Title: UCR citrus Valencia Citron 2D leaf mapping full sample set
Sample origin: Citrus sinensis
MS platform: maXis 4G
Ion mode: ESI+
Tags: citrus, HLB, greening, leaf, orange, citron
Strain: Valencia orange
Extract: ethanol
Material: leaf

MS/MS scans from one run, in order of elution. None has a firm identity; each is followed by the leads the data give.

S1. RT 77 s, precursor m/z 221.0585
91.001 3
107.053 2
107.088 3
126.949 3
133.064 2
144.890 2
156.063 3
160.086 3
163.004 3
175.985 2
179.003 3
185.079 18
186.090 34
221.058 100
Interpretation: Likely formula C10H9ClN4 ([M+H]+, ion C10H10ClN4+). This scan alone may not settle the call.
Peaks:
  160.086 C9H10N3+
  163.004 C8H4ClN2+
  221.058 C10H10ClN4+ precursor

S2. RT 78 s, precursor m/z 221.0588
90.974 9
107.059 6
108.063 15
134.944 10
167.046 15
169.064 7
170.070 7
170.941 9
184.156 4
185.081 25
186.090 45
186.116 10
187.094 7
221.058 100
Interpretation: Likely formula C10H9ClN4 ([M+H]+, ion C10H10ClN4+). This scan alone may not settle the call.
Peaks:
  107.059 C6H7N2+
  170.070 C10H8N3+
  185.081 C10H9N4+
  221.058 C10H10ClN4+ precursor
Chance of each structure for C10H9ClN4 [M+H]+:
  4-N-(5-chloropyrimidin-2-yl)benzene-1,4-diamine, Nc1ccc(Nc2ncc(Cl)cn2)cc1 (24%)
  Nc1ccc(Nc2nccc(Cl)n2)cc1 (in silico) (11%)
  4-N-(6-chloropyridazin-3-yl)benzene-1,4-diamine, Nc1ccc(Nc2ccc(Cl)nn2)cc1 (3%)
  something else (62%)

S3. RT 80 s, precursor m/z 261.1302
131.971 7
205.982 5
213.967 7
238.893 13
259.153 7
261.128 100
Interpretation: Ion formula C10H22NaO6+; adduct and structure open. Another ion of the same compound would help confirm this.

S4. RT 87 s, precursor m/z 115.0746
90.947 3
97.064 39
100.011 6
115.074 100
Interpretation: Likely formula C6H10O2 ([M+H]+, ion C6H11O2+). This scan alone may not settle the call.
Peaks:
  97.064 C6H9O+
  115.074 C6H11O2+ precursor
Chance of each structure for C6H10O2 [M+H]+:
  Caprolactone, O=C1CCCCCO1 (28%)
  5-Hexanolide, CC1CCCC(=O)O1 (4%)
  Hexane-2,5-dione, CC(=O)CCC(C)=O (4%)
  Gamma-Caprolactone, CCC1CCC(=O)O1 (3%)
  something else (61%)

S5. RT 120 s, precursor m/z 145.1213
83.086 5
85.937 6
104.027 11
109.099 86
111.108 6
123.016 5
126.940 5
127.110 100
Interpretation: Likely formula C8H16O2 ([M+H]+, ion C8H17O2+). This scan alone may not settle the call.
Peaks:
  83.086 C6H11+
  127.110 C8H15O+

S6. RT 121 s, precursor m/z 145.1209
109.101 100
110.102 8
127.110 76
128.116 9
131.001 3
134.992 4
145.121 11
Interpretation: Likely formula C8H16O2 ([M+H]+, ion C8H17O2+). This scan alone may not settle the call.
Peaks:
  109.101 C8H13+
  145.121 C8H17O2+ precursor

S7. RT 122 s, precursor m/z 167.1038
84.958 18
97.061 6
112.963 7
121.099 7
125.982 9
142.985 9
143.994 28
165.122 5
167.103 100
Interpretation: Tentative composition C8H16NaO2+. This scan alone may not settle the call.

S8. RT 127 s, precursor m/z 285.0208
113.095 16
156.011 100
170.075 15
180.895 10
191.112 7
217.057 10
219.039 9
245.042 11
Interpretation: Tentatively Sulfachloropyridazine, Nc1ccc(S(=O)(=O)Nc2ccc(Cl)nn2)cc1 (C10H9ClN4O2S, [M+H]+). Likely class: Benzene and substituted derivatives.
Peaks:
  156.011 C6H6NO2S+
Chance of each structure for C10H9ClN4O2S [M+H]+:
  Sulfachloropyridazine, Nc1ccc(S(=O)(=O)Nc2ccc(Cl)nn2)cc1 (61%)
  Sulfaclozine, Nc1ccc(S(=O)(=O)Nc2cncc(Cl)n2)cc1 (8%)
  something else (31%)

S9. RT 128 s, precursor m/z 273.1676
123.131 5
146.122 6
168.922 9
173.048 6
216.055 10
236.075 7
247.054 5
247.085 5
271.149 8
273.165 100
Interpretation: Tentative composition C12H26NaO5+. Another ion of the same compound would help confirm this.

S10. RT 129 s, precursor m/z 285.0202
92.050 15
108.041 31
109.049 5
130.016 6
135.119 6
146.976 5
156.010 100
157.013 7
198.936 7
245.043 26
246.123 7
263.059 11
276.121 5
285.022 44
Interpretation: Tentatively Sulfaclozine, Nc1ccc(S(=O)(=O)Nc2cncc(Cl)n2)cc1 (C10H9ClN4O2S, [M+H]+). Likely class: Benzene and substituted derivatives. This scan alone may not settle the call.
Peaks:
  92.050 C6H6N+
  109.049 C4H5N4+
  130.016 C4H5ClN3+
  156.010 C6H6NO2S+
  285.022 C10H10ClN4O2S+ precursor
Chance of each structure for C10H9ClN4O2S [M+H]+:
  Sulfaclozine, Nc1ccc(S(=O)(=O)Nc2cncc(Cl)n2)cc1 (54%)
  Sulfachloropyridazine, Nc1ccc(S(=O)(=O)Nc2ccc(Cl)nn2)cc1 (29%)
  something else (17%)

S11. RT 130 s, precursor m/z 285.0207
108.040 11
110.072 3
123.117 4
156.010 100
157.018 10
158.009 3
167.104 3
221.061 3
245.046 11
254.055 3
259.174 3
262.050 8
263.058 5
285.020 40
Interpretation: Tentatively Sulfachloropyridazine, Nc1ccc(S(=O)(=O)Nc2ccc(Cl)nn2)cc1 (C10H9ClN4O2S, [M+H]+). Likely class: Benzene and substituted derivatives.
Peaks:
  156.010 C6H6NO2S+
  285.020 C10H10ClN4O2S+ precursor
Chance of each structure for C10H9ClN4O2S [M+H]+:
  Sulfachloropyridazine, Nc1ccc(S(=O)(=O)Nc2ccc(Cl)nn2)cc1 (58%)
  Sulfaclozine, Nc1ccc(S(=O)(=O)Nc2cncc(Cl)n2)cc1 (33%)
  something else (9%)

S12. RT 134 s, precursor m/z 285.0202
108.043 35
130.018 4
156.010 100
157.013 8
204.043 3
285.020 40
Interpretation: Likely Sulfachloropyridazine, Nc1ccc(S(=O)(=O)Nc2ccc(Cl)nn2)cc1 (C10H9ClN4O2S, [M+H]+). Likely class: Benzene and substituted derivatives.
Peaks:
  108.043 C6H6NO+
  285.020 C10H10ClN4O2S+ precursor
Chance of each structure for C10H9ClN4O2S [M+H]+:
  Sulfachloropyridazine, Nc1ccc(S(=O)(=O)Nc2ccc(Cl)nn2)cc1 (88%)
  Sulfaclozine, Nc1ccc(S(=O)(=O)Nc2cncc(Cl)n2)cc1 (4%)
  something else (8%)

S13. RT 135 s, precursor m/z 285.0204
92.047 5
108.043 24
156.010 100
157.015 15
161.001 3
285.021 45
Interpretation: Likely Sulfachloropyridazine, Nc1ccc(S(=O)(=O)Nc2ccc(Cl)nn2)cc1 (C10H9ClN4O2S, [M+H]+). Likely class: Benzene and substituted derivatives.
Peaks:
  108.043 C6H6NO+
  285.021 C10H10ClN4O2S+ precursor
Chance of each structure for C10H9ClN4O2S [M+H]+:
  Sulfachloropyridazine, Nc1ccc(S(=O)(=O)Nc2ccc(Cl)nn2)cc1 (88%)
  Sulfaclozine, Nc1ccc(S(=O)(=O)Nc2cncc(Cl)n2)cc1 (4%)
  something else (8%)

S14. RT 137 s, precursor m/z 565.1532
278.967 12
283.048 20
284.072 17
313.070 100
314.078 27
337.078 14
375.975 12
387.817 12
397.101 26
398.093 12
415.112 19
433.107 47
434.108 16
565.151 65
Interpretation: Likely formula C26H28O14 ([M+H]+, ion C26H29O14+).

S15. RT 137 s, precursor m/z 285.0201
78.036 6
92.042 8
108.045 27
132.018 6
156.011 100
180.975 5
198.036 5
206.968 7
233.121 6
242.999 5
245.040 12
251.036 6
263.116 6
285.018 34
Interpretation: Likely Sulfachloropyridazine, Nc1ccc(S(=O)(=O)Nc2ccc(Cl)nn2)cc1 or a close isomer (C10H9ClN4O2S, [M+H]+). Likely class: Benzene and substituted derivatives.
Peaks:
  108.045 C6H6NO+
  156.011 C6H6NO2S+
  242.999 C9H8ClN2O2S+
  285.018 C10H10ClN4O2S+ precursor
Chance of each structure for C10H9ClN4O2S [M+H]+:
  Sulfaclozine, Nc1ccc(S(=O)(=O)Nc2cncc(Cl)n2)cc1 (30%)
  Sulfachloropyridazine, Nc1ccc(S(=O)(=O)Nc2ccc(Cl)nn2)cc1 (27%)
  something else (43%)
